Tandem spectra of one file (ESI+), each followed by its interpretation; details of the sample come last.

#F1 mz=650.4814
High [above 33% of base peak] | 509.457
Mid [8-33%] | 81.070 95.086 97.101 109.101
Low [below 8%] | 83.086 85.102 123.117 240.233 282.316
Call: Tentative formulas, best first: C38H68NO5S+ (92% of fragment height). Low-mass fragments fit 123.117 C9H15+, 109.101 C8H13+, 97.101 C7H13+, 95.086 C7H11+, 85.102 C6H13+, 83.086 C6H11+, 81.070 C6H9+. Eluted at 366 s.

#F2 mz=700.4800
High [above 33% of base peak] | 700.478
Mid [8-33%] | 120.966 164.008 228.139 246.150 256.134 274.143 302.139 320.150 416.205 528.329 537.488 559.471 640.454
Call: Not annotated. Eluted at 368 s.

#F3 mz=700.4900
High [above 33% of base peak] | 120.966 164.009 [C2H8NNaO4P+] 559.470 [C34H64NaO4+] 700.481
Mid [8-33%] | 81.070 [C6H9+] 95.086 [C7H11+] 537.487 657.447 [C34H67NaO8P+ (C2H5N lost)]
Low [below 8%] | 83.086 [C6H11+] 109.102 [C8H13+] 111.117 302.139 320.150 536.095
Call: Composition C36H72NNaO8P+; not identified further. This scan alone may not settle the call. Confidence 0.97. Eluted at 372 s.

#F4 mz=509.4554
High [above 33% of base peak] | 81.070 [C6H9+] 83.086 [C6H11+] 95.086 [C7H11+] 109.101 [C8H13+] 509.455 [C32H61O4+ (precursor)]
Mid [8-33%] | 85.101 [C6H13+] 97.101 [C7H13+] 123.117 [C9H15+]
Low [below 8%] | 111.117 [C8H15+] 137.133 [C10H17+] 257.829 397.240 504.294
Call: Best ion formula, uncertain: C32H61O4+. Possibly formed in the source. Confidence 0.81. Eluted at 383 s.

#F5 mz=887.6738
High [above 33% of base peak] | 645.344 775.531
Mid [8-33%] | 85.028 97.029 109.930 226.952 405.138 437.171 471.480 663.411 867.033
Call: Low-mass fragments fit 97.029 C5H5O2+, 85.028 C4H5O2+. Eluted at 385 s.

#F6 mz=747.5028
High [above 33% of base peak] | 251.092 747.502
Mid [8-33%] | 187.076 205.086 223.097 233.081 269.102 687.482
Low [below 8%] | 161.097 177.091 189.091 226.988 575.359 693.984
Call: Tentative formulas, best first: C43H71O10+ (80% of fragment height). Mass differences fit C2H4O2 to 687.482. Eluted at 391 s.

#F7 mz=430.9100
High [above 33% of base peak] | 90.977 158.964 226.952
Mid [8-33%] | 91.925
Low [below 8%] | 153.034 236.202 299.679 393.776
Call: Reads as inorganic or metal-containing ion. Confidence 0.80. Eluted at 391 s.

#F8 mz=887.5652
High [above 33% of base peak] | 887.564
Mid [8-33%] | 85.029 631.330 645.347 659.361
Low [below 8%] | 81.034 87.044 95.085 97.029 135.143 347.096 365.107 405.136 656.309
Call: Low-mass fragments fit 97.029 C5H5O2+, 95.085 C7H11+, 87.044 C4H7O2+, 85.029 C4H5O2+, 81.034 C5H5O+. Eluted at 393 s.

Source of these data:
Organism: Bacillus subtilis
Instrument: Q Exactive
Preparation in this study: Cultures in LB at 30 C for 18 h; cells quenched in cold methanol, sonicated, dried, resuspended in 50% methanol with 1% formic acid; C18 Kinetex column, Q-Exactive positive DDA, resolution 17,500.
Sample metadata: medium: LB
Title: Bacilus subtilis fungus interaction II
